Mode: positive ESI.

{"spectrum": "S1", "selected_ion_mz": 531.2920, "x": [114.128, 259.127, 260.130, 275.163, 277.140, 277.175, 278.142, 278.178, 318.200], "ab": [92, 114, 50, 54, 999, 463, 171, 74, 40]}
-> Composition C28H44NaO8+; not identified further. A better scan would help confirm this. Observed at 233 s.

{"spectrum": "S2", "selected_ion_mz": 587.3062, "x": [114.129, 115.134, 116.072, 213.123, 214.127, 233.166, 234.113, 235.116, 261.156, 262.106, 263.112, 305.135, 374.240, 548.351], "ab": [239, 52, 58, 999, 85, 67, 613, 103, 47, 182, 40, 89, 50, 66], "ion": ["C7H16N+", "", "", "C10H17N2O3+", "", "C14H21N2O+", "C13H16NO3+", "", "C10H21N4O4+", "", "", "C12H21N2O7+", "", ""]}
-> Likely formula C30H42N4O8 ([M+H]+, ion C30H43N4O8+). Another ion of the same compound would help confirm this. Observed at 240 s.

{"spectrum": "S3", "selected_ion_mz": 481.0727, "x": [141.030, 178.064, 188.058, 198.033, 231.015, 232.019, 233.010, 234.061, 251.065], "ab": [90, 184, 41, 85, 999, 102, 55, 52, 120], "ion": ["C5H5N2O3+", "C10H10O3+•", "", "", "", "", "C12H9OS2+", "", "C15H11N2S+"]}
-> Ion formula probably C20H21N2O8S2+. Observed at 248 s.

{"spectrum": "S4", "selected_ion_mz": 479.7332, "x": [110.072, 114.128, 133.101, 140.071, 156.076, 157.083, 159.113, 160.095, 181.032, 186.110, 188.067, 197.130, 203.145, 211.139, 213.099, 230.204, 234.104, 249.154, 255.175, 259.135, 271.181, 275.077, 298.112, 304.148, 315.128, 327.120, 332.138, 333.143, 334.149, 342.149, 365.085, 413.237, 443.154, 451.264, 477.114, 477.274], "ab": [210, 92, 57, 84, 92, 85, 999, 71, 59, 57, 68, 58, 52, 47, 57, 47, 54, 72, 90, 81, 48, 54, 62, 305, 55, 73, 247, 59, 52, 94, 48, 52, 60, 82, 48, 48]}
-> Small ions: 156.076 C6H10N3O2+, 140.071 C7H10NO2+, 133.101 C10H13+, 114.128 C7H16N+. Observed at 243 s.

{"spectrum": "S5", "selected_ion_mz": 602.3163, "x": [183.150, 199.181, 211.149, 213.120, 227.176, 228.176, 263.140, 264.143, 265.148, 279.156, 376.222, 602.317], "ab": [45, 376, 54, 44, 450, 71, 999, 169, 98, 81, 42, 357], "ion": ["C10H19N2O+", "C11H23N2O+", "C16H19+", "", "", "C16H22N+", "", "", "", "", "", "precursor"]}
-> Tentatively Destruxin E2, CC(C)C1NC(=O)C2CCCN2C(=O)C(CC2CO2)OC(=O)CCNC(=O)C(C)N(C)C(=O)C(C(C)C)N(C)C1=O or a related isomer (C28H45N5O8, [M+Na]+). Likely class: Peptidomimetics. Another ion of the same compound would help confirm this. Observed at 244 s.

{"spectrum": "S6", "selected_ion_mz": 517.0500, "x": [141.027, 148.042, 153.029, 161.056, 163.039, 169.023, 176.034, 177.068, 178.063, 179.065, 180.018, 183.008, 187.050, 188.057, 193.066, 194.081, 195.092, 198.033, 205.062, 206.071, 216.053, 217.124, 221.073, 224.039, 231.013, 232.017, 233.011, 234.062, 251.065, 263.108, 287.007, 287.042, 288.052, 289.040, 424.106, 426.090], "ab": [154, 63, 68, 61, 126, 82, 99, 107, 913, 81, 70, 104, 79, 173, 60, 59, 98, 83, 256, 127, 177, 70, 84, 64, 999, 127, 142, 299, 121, 116, 73, 969, 79, 122, 232, 73], "ion": ["", "", "C6H5N2O3+", "C5H9N2O4+", "C9H7O3+", "", "C9H6NO3+", "C8H14ClO2+", "C7H13ClNO2+", "", "", "", "C10H7N2O2+", "C8H14NS2+", "", "C10H12NO3+", "C13H11N2+", "", "C10H9N2O3+", "", "", "C14H17O2+", "C13H14ClO+", "", "C8H7O8+", "", "", "", "", "", "", "", "", "", "C19H22NO8S+ (CClNS lost)", ""]}
-> Likely formula C20H21ClN2O8S2 ([M+H]+, ion C20H22ClN2O8S2+). Likely class: Phenols. Observed at 224 s.
Chance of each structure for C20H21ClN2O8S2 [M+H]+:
COc1ccc(C2SSC34CC5(O)C(Cl)C=CC(O)C5ON3C(=O)C2NC4=O)c(O)c1OC (41%)
COc1cc(C2SSC34CC5(O)C(Cl)C=CC(O)C5ON3C(=O)C2NC4=O)cc(O)c1OC (7%)
COc1cc(OC)c(O)c(C2SSC34CC5(O)C(Cl)C=CC(O)C5ON3C(=O)C2NC4=O)c1 (6%)
something else (46%)

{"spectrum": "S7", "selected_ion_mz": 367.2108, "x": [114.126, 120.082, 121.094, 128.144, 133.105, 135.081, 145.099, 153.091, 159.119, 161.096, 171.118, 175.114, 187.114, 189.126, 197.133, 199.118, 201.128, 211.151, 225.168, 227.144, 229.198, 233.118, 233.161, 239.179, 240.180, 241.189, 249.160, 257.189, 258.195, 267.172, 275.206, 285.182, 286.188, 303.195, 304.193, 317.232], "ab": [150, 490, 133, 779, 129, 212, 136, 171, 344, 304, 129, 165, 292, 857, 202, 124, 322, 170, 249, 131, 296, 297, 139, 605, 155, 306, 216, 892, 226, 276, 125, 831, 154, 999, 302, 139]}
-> Neutral losses: CH2O2 + H2O to 303.195. Small ions: 135.081 C9H11O+, 128.144 C8H18N+, 120.082 C8H10N+. Observed at 234 s.

{"spectrum": "S8", "selected_ion_mz": 450.2446, "x": [128.151, 144.086, 154.067, 154.096, 162.052, 167.076, 174.099, 191.181, 197.124, 201.137, 202.111, 203.073, 214.128, 223.071, 229.120, 233.078, 242.124, 251.095, 253.165, 289.963, 297.183, 349.156, 357.207, 374.200, 388.031, 392.209, 393.213, 395.220, 408.143, 414.180, 415.237, 419.926, 420.198, 432.237, 433.240, 450.247], "ab": [35, 36, 31, 31, 31, 40, 33, 38, 34, 34, 78, 61, 37, 38, 33, 70, 41, 50, 33, 33, 34, 34, 45, 45, 35, 32, 37, 31, 32, 35, 42, 32, 39, 404, 77, 999], "ion": ["", "", "", "", "C7H9NNaO2+", "", "", "", "", "", "", "C15H9N+•", "", "", "C13H18NaO2+", "C11H14NaO4+", "C8H20NO7+", "", "C11H25O6+ (C11H12NNaO lost)", "", "C18H26NaO2+ (C4H11NO5 lost)", "", "C22H29O4+ (H8NNaO3 lost)", "", "", "", "", "", "", "", "", "", "C20H31NNaO7+ (C2H6 lost)", "C22H35NNaO6+ (H2O lost)", "", "precursor"]}
-> Ion formula probably C22H37NNaO7+. A better scan would help confirm this. Observed at 223 s.

{"spectrum": "S9", "selected_ion_mz": 533.3692, "x": [114.129, 115.132, 261.198, 289.191, 402.275, 420.282], "ab": [999, 77, 66, 150, 105, 47], "ion": ["C7H16N+", "", "C16H25N2O+", "C17H25N2O2+", "C23H36N3O3+ (C6H13NO2 lost)", ""]}
-> Ion formula probably C29H49N4O5+. Observed at 246 s.

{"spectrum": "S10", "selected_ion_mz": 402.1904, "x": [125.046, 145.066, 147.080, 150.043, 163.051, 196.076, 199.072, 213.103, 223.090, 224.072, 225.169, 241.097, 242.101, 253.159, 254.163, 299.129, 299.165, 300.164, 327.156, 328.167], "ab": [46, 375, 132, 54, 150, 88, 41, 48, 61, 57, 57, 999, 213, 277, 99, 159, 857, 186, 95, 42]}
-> Ion formula probably C22H28NO6+. A better scan would help confirm this. Observed at 248 s.

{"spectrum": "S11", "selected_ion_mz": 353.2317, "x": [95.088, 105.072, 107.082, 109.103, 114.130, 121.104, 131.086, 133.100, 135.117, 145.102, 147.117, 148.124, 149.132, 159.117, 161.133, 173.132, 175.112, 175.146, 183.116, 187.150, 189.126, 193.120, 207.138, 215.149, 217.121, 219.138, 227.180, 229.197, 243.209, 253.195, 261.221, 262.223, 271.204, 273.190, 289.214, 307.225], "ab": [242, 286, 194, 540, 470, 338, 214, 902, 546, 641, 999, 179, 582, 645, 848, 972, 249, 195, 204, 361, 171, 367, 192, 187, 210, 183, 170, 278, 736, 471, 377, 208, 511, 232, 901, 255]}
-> Composition C20H33O5+; not identified further. A better scan would help confirm this. Observed at 245 s.

{"spectrum": "S12", "selected_ion_mz": 366.2623, "x": [100.113, 120.081, 121.104, 128.144, 129.147, 133.103, 145.103, 156.105, 175.120, 176.122, 185.103, 227.140, 233.166, 241.158, 247.180, 275.171, 285.188, 301.173, 302.219, 303.198, 337.204], "ab": [287, 188, 47, 999, 76, 45, 49, 81, 111, 44, 108, 57, 45, 47, 108, 52, 58, 71, 85, 62, 56], "ion": ["C6H14N+", "C8H10N+", "", "C8H18N+", "", "", "", "", "", "", "", "", "", "", "", "", "", "", "", "C19H27O3+ (C2H9NO lost)", ""]}
-> Ion formula probably C21H36NO4+. A better scan would help confirm this. Observed at 230 s.

{"spectrum": "S13", "selected_ion_mz": 410.2525, "x": [95.088, 107.086, 119.084, 121.101, 131.085, 133.100, 135.119, 145.101, 147.117, 149.136, 151.114, 159.115, 161.133, 165.127, 171.118, 173.132, 175.148, 187.146, 189.129, 191.108, 193.123, 201.167, 207.141, 243.211, 244.214, 253.199, 254.195, 261.223, 262.227, 271.207, 272.212, 281.193, 289.218, 290.213, 299.201, 346.236], "ab": [238, 208, 147, 132, 143, 210, 520, 224, 650, 311, 151, 138, 405, 151, 128, 645, 284, 358, 151, 196, 436, 168, 154, 999, 235, 208, 132, 623, 156, 653, 125, 132, 594, 135, 189, 127], "ion": ["", "C8H11+", "", "C9H13+", "", "", "", "C11H13+", "C11H15+", "", "", "", "C12H17+", "C11H17O+", "C13H15+", "C13H17+", "C13H19+", "", "", "", "C12H17O2+", "", "", "C18H27+ (C4H9NO6 lost)", "", "", "", "C18H29O+ (C4H7NO5 lost)", "", "C19H27O+ (C3H9NO5 lost)", "", "", "C19H29O2+ (C3H7NO4 lost)", "C18H28NO2+ (C4H8O4 lost)", "C20H27O2+ (C2H9NO4 lost)", ""]}
-> Ion formula probably C22H36NO6+. Observed at 223 s.

{"spectrum": "S14", "selected_ion_mz": 393.1998, "x": [166.050, 178.049, 234.113, 235.119, 391.212], "ab": [159, 262, 999, 150, 54], "ion": ["C8H8NO3+", "C9H8NO3+", "C13H16NO3+ (C7H13NO3 lost)", "", ""]}
-> Ion formula probably C20H29N2O6+. Observed at 230 s.

{"spectrum": "S15", "selected_ion_mz": 580.3318, "x": [107.091, 114.129, 133.102, 161.092, 166.085, 173.121, 190.047, 194.081, 194.118, 196.133, 206.038, 216.117, 217.119, 249.167, 255.068, 265.155, 271.125, 293.118, 298.199, 299.114, 313.129, 340.186, 341.194, 343.209, 354.209, 389.191, 439.254, 440.261, 442.266, 467.256, 468.242, 483.106, 536.316, 552.325, 553.333, 580.334], "ab": [76, 78, 77, 66, 76, 87, 75, 168, 66, 119, 80, 69, 97, 81, 65, 80, 273, 72, 95, 114, 74, 349, 113, 73, 67, 71, 999, 280, 85, 516, 213, 69, 86, 171, 99, 268], "ion": ["", "", "C10H13+", "C6H13N2O3+", "", "", "C5H8N3O5+", "", "C11H16NO2+", "C11H18NO2+", "", "", "C9H17N2O4+", "", "", "C14H21N2O3+", "C7H19N4O7+", "C19H17O3+", "C11H28N3O6+", "", "", "C16H26N3O5+", "C13H29N2O8+", "C13H31N2O8+", "C22H28NO3+", "C17H29N2O8+ (C11H17N3 lost)", "C21H35N4O6+ (C7H11NO2 lost)", "", "", "C27H35N2O5+ (CH11N3O3 lost)", "", "", "", "", "", "precursor"]}
-> [M+H]+ of C28H45N5O8; probably Destruxin E2, CC(C)C1NC(=O)C2CCCN2C(=O)C(CC2CO2)OC(=O)CCNC(=O)C(C)N(C)C(=O)C(C(C)C)N(C)C1=O or a near isomer. Likely class: Peptidomimetics. Observed at 243 s.
Chance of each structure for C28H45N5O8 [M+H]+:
Destruxin E2, CC(C)C1NC(=O)C2CCCN2C(=O)C(CC2CO2)OC(=O)CCNC(=O)C(C)N(C)C(=O)C(C(C)C)N(C)C1=O (41%)
CCC(C)C1NC(=O)C2CCCN2C(=O)C(CC2CO2)OC(=O)CCNC(=O)C(C)N(C)C(=O)C(C(C)C)NC1=O (18%)
CCC(C)C1NC(=O)C2CCCN2C(=O)C(CC2CO2)OC(=O)CCNC(=O)C(C)NC(=O)C(C(C)C)N(C)C1=O (6%)
CCC(C)C1NC(=O)C2CCCN2C(=O)C(CC2CO2)OC(=O)CNC(=O)C(C)N(C)C(=O)C(C(C)C)N(C)C1=O (3%)
CC(C)C1NC(=O)C2CCCN2C(=O)C(CC=CO)OC(=O)CCNC(=O)C(C)N(C)C(=O)C(C(C)C)N(C)C1=O (in silico) (3%)
something else (29%)

{"spectrum": "S16", "selected_ion_mz": 219.1378, "x": [103.055, 104.059, 105.071, 107.051, 107.085, 115.055, 116.061, 117.070, 119.085, 121.068, 121.101, 128.062, 129.068, 130.079, 131.086, 132.088, 133.102, 135.045, 135.080, 136.048, 143.086, 144.092, 145.066, 145.101, 146.106, 149.060, 158.110, 159.081, 159.117, 163.076, 167.034, 173.132, 177.094, 186.104, 191.074, 201.126], "ab": [153, 67, 362, 85, 185, 229, 94, 301, 334, 101, 76, 111, 183, 110, 999, 177, 177, 306, 116, 77, 334, 165, 146, 303, 94, 116, 444, 153, 127, 91, 87, 372, 116, 73, 121, 69], "ion": ["C8H7+ (C6H12O2 lost)", "", "", "", "C8H11+ (C6H8O2 lost)", "C9H7+ (C5H12O2 lost)", "", "C9H9+ (C5H10O2 lost)", "C9H11+ (C5H8O2 lost)", "", "C9H13+ (C5H6O2 lost)", "C10H8+•", "", "C10H10+•", "C10H11+ (C4H8O2 lost)", "", "C10H13+ (C4H6O2 lost)", "C8H7O2+ (C6H12 lost)", "C9H11O+ (C5H8O lost)", "", "C11H11+ (C3H8O2 lost)", "", "", "C11H13+ (C3H6O2 lost)", "", "C9H9O2+ (C5H10 lost)", "C12H14+•", "C11H11O+ (C3H8O lost)", "C12H15+ (C2H4O2 lost)", "C10H11O2+ (C4H8 lost)", "", "C13H17+ (CH2O2 lost)", "", "", "", ""]}
-> Likely formula C14H18O2 ([M+H]+, ion C14H19O2+). Observed at 232 s.

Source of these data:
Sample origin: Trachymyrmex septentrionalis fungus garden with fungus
Acquired on: maXis
Strain: JKS1884
Extract: dichloromethane-methanol 2:1
Method: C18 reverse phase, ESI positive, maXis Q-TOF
Material: fungus garden
Study: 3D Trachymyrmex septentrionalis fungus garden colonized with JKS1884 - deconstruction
